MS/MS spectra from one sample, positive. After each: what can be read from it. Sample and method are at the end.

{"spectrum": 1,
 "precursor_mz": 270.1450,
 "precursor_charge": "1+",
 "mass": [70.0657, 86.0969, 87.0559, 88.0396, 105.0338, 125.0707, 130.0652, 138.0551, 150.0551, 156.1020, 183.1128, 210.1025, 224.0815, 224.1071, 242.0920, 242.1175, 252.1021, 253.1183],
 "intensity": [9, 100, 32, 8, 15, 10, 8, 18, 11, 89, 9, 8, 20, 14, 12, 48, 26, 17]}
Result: Best ion formula, uncertain: C12H20N3O4+. Confidence 0.59. Retention time: 1.9 min.
Peak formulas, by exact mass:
  70.0657 C4H8N+
  86.0969 C5H12N+
  87.0559 C3H7N2O+
  88.0396 C3H6NO2+
  105.0338 C7H5O+
  125.0707 C6H9N2O+
  130.0652 C9H8N+
  138.0551 C7H8NO2+
  150.0551 C8H8NO2+
  156.1020 C8H14NO2+
  183.1128 C9H15N2O2+ (C3H5NO2 lost)
  253.1183 C12H17N2O4+ (NH3 lost)

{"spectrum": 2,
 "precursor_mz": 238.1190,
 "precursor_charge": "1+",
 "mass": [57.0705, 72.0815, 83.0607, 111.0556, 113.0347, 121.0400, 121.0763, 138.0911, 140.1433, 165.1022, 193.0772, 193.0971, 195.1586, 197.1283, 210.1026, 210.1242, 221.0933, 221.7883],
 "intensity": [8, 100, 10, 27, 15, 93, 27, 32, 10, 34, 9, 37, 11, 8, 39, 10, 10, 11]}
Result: Likely formula C11H15N3O3 ([M+H]+, ion C11H16N3O3+). Confidence 0.74. Retention time: 1.9 min.
Peak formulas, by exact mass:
  57.0705 C4H9+
  72.0815 C4H10N+
  83.0607 C4H7N2+
  111.0556 C5H7N2O+
  113.0347 C4H5N2O2+
  121.0400 C6H5N2O+
  121.0763 C7H9N2+
  138.0911 C8H12NO+
  165.1022 C9H13N2O+ (C2H3NO2 lost)
  193.0971 C10H13N2O2+ (CH3NO lost)
  210.1242 C10H16N3O2+ (CO lost)
  221.0933 C11H13N2O3+ (NH3 lost)

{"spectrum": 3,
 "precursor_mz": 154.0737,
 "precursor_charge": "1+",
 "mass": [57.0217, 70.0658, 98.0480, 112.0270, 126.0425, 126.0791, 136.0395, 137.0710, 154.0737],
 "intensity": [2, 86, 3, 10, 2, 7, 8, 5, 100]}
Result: Neutral losses: C3H6 to 112.0270. By mass alone: 137.0710 C7H9N2O+. Retention time: 1.9 min.

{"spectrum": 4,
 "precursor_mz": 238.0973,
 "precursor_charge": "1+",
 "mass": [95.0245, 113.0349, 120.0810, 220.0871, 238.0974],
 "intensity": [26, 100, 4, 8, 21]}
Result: Likely formula C14H11N3O ([M+H]+, ion C14H12N3O+). Some main peaks are unassigned, so the spectrum may be mixed. Retention time: 1.9 min.

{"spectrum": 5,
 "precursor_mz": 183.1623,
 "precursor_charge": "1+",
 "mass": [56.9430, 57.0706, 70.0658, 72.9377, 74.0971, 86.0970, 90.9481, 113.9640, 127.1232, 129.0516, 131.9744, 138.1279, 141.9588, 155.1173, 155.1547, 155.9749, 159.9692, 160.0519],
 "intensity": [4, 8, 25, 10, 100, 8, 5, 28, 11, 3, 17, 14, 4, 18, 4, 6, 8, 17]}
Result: By mass alone: 138.1279 C9H16N+, 127.1232 C7H15N2+, 86.0970 C5H12N+. Retention time: 2.0 min.

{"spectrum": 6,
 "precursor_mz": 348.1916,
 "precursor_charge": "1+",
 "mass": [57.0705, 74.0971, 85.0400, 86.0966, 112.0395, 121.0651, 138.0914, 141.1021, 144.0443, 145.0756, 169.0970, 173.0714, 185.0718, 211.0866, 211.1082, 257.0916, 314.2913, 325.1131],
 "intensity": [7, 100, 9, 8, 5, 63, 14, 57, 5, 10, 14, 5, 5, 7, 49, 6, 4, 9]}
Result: By mass alone: 169.0970 C8H13N2O2+, 141.1021 C7H13N2O+, 138.0914 C8H12NO+, 121.0651 C8H9O+, 86.0966 C5H12N+, 85.0400 C3H5N2O+, 57.0705 C4H9+. Retention time: 2.0 min.

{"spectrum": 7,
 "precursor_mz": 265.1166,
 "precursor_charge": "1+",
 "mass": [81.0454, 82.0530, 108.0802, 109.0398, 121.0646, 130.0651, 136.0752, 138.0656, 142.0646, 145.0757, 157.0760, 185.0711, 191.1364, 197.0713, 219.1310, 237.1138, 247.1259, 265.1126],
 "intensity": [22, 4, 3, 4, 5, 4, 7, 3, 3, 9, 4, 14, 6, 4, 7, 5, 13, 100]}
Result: Neutral losses: C5H7NO3 to 136.0752. By mass alone: 157.0760 C10H9N2+, 130.0651 C9H8N+, 121.0646 C8H9O+, 109.0398 C5H5N2O+. Retention time: 2.0 min.

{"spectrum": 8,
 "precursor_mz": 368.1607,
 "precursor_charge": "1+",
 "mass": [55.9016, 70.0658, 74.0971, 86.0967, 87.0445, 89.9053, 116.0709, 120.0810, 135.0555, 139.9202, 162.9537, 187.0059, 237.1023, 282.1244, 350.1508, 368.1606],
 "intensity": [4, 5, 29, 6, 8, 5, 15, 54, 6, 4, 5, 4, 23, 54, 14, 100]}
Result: Best ion formula, uncertain: C20H22N3O4+. This spectrum alone may not be enough to confirm it. Confidence 0.55. Retention time: 2.0 min.
Possible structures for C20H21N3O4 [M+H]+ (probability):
  Tryptophyltyrosine, NC(Cc1c[nH]c2ccccc12)C(=O)NC(Cc1ccc(O)cc1)C(=O)O 0.32
  not listed 0.68
Peak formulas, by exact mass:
  70.0658 C4H8N+
  74.0971 C4H12N+
  86.0967 C5H12N+
  87.0445 C4H7O2+
  116.0709 C5H10NO2+
  120.0810 C8H10N+
  135.0555 C7H7N2O+
  237.1023 C15H13N2O+
  282.1244 C16H16N3O2+ (C4H6O2 lost)
  350.1508 C20H20N3O3+ (H2O lost)
  368.1606 precursor

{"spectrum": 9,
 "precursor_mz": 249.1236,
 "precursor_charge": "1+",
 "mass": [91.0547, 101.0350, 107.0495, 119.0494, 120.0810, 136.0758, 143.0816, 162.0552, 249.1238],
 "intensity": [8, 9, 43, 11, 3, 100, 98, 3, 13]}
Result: Tentatively 5-[(4-hydroxyphenyl)methyl]-3-propylimidazolidine-2,4-dione, CCCN1C(=O)NC(Cc2ccc(O)cc2)C1=O (C13H16N2O3, [M+H]+). Confidence 0.68. Retention time: 2.0 min.
Possible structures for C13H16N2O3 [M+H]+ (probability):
  5-[(4-hydroxyphenyl)methyl]-3-propylimidazolidine-2,4-dione, CCCN1C(=O)NC(Cc2ccc(O)cc2)C1=O 0.68
  not listed 0.32
Peak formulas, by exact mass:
  91.0547 C7H7+
  101.0350 C3H5N2O2+
  107.0495 C7H7O+
  119.0494 C8H7O+
  136.0758 C8H10NO+
  143.0816 C6H11N2O2+
  249.1238 precursor

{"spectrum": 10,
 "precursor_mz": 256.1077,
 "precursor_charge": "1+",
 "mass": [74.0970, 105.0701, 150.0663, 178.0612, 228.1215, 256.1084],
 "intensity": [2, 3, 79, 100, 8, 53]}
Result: Likely formula C14H13N3O2 ([M+H]+, ion C14H14N3O2+). A better scan would help confirm this. Confidence 0.85. Retention time: 2.0 min.
Peak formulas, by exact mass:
  150.0663 C7H8N3O+
  178.0612 C8H8N3O2+ (C6H6 lost)
  256.1084 precursor

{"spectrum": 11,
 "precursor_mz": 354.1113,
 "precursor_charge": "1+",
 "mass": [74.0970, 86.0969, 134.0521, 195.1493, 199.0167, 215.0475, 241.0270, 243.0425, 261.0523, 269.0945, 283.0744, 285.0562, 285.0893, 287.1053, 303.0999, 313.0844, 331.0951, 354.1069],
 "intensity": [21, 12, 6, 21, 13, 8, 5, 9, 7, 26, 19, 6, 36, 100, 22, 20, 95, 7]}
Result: By mass alone: 86.0969 C5H12N+, 74.0970 C4H12N+. Retention time: 2.0 min.

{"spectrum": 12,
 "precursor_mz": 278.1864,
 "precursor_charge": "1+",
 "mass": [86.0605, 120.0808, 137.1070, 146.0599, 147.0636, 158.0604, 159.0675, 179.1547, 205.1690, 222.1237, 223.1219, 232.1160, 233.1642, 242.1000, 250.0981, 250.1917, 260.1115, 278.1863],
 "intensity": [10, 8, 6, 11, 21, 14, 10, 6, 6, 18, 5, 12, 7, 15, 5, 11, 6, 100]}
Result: Neutral losses: CO to 250.1917, CH3NO to 233.1642, C4H8 to 222.1237. By mass alone: 146.0599 C9H8NO+, 120.0808 C8H10N+, 86.0605 C4H8NO+. Retention time: 2.0 min.

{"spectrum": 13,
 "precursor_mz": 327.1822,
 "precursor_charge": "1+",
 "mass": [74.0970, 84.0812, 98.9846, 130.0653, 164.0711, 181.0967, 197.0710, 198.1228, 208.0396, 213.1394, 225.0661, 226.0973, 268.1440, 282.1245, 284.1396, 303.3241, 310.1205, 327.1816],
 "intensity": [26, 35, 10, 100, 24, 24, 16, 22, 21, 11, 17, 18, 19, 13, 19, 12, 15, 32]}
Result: Best ion formula, uncertain: C18H23N4O2+. A better scan would help confirm this. Confidence 0.63. Retention time: 2.0 min.
Peak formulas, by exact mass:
  74.0970 C4H12N+
  84.0812 C5H10N+
  130.0653 C9H8N+
  164.0711 C9H10NO2+
  181.0967 C9H13N2O2+
  197.0710 C12H9N2O+
  213.1394 C14H17N2+
  225.0661 C13H9N2O2+
  226.0973 C13H12N3O+
  268.1440 C16H18N3O+ (C2H5NO lost)
  282.1245 C16H16N3O2+ (C2H7N lost)
  284.1396 C16H18N3O2+ (C2H5N lost)
  327.1816 precursor

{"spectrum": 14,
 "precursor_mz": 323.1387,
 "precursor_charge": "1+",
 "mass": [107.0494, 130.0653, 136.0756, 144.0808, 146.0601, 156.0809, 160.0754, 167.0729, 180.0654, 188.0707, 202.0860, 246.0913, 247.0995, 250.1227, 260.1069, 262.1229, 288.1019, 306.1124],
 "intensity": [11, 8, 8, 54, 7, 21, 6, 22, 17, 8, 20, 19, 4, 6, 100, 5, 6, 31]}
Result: Likely formula C19H18N2O3 ([M+H]+, ion C19H19N2O3+). Confidence 0.87. Retention time: 2.1 min.
Peak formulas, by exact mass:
  107.0494 C7H7O+
  130.0653 C9H8N+
  136.0756 C8H10NO+
  144.0808 C10H10N+
  146.0601 C9H8NO+
  156.0809 C11H10N+
  160.0754 C10H10NO+
  167.0729 C12H9N+•
  180.0654 C9H10NO3+
  188.0707 C11H10NO2+
  202.0860 C12H12NO2+
  246.0913 C17H12NO+ (C2H7NO2 lost)
  250.1227 C17H16NO+ (C2H3NO2 lost)
  260.1069 C18H14NO+ (CH5NO2 lost)
  262.1229 C18H16NO+ (CH3NO2 lost)
  288.1019 C19H14NO2+ (H2O + NH3 lost)
  306.1124 C19H16NO3+ (NH3 lost)

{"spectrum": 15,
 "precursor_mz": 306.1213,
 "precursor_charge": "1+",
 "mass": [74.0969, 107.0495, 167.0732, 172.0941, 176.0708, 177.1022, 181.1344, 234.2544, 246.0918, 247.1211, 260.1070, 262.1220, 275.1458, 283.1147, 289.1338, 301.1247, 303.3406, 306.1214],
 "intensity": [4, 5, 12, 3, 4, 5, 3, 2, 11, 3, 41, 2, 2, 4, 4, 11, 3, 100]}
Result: The ion is C16H17N3NaO2+. This ion alone may not settle the call. Retention time: 2.1 min.

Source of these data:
Species: Bacillus subtilis
Treatment: sulfadimethoxine
Study: ChemProp2-Xenobiotic Metabolism
Accession: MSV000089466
